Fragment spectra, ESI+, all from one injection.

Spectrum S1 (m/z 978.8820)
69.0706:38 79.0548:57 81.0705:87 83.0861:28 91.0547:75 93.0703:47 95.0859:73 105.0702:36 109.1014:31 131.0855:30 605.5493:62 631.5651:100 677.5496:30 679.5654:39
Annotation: Ion formula probably C64H116NO5+. Another ion of the same compound would help confirm this. It comes off at 981 s. CE 40.
Peak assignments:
679.5654 C45H75O4+
631.5651 C41H75O4+
605.5493 C39H73O4+
131.0855 C10H11+
109.1014 C8H13+
105.0702 C8H9+
95.0859 C7H11+
93.0703 C7H9+
91.0547 C7H7+
83.0861 C6H11+
81.0705 C6H9+
79.0548 C6H7+
69.0706 C5H9+

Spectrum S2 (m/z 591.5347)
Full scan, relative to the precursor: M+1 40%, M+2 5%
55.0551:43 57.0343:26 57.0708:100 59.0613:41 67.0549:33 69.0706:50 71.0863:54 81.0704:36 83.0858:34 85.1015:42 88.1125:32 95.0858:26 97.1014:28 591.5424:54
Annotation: Fragments with one fitting formula: 97.1014 C7H13+, 95.0858 C7H11+, 88.1125 C5H14N+, 85.1015 C6H13+, 83.0858 C6H11+, 81.0704 C6H9+, 71.0863 C5H11+, 69.0706 C5H9+, 67.0549 C5H7+, 59.0613 C2H7N2+, 57.0708 C4H9+, 57.0343 C3H5O+, 55.0551 C4H7+. It comes off at 993 s. CE 40.

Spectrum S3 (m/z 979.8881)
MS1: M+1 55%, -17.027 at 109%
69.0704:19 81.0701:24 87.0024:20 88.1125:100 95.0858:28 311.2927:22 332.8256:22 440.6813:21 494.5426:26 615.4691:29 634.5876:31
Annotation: Fragments with one fitting formula: 95.0858 C7H11+, 88.1125 C5H14N+, 81.0701 C6H9+, 69.0704 C5H9+. It comes off at 997 s. CE 40.

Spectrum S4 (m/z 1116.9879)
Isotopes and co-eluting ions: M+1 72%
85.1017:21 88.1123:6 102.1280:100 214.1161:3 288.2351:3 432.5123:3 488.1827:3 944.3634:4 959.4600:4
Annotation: Ion formula probably C73H130NO6+. It comes off at 1003 s. CE 40.
Peak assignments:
85.1017 C6H13+

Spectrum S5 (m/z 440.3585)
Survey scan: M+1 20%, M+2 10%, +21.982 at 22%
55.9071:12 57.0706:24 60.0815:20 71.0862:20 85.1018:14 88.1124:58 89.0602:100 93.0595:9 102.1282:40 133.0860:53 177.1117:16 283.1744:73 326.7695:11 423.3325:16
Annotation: Ion formula probably C22H50NO7+. Class: Organooxygen compounds. It comes off at 1037 s. CE 40.
Peak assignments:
423.3325 C22H47O7+ (NH3 lost)
283.1744 C12H27O7+
177.1117 C8H17O4+
133.0860 C6H13O3+
89.0602 C4H9O2+
85.1018 C6H13+
71.0862 C5H11+
57.0706 C4H9+

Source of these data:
Sample origin: Mus musculus
Mass spectrometer: Thermo Q Exactive Plus Orbitrap
Run details: genotype: Fgf21 floxed control (wild type); treatment: transverse aortic constriction; method: positive ion mode, reversed phase C18; material: heart; time: 3 days post-surgery; chromatography: Reversed phase; ACQUITY UPLC CSH C18 (100 x 2.1mm,1.7um)
Dataset: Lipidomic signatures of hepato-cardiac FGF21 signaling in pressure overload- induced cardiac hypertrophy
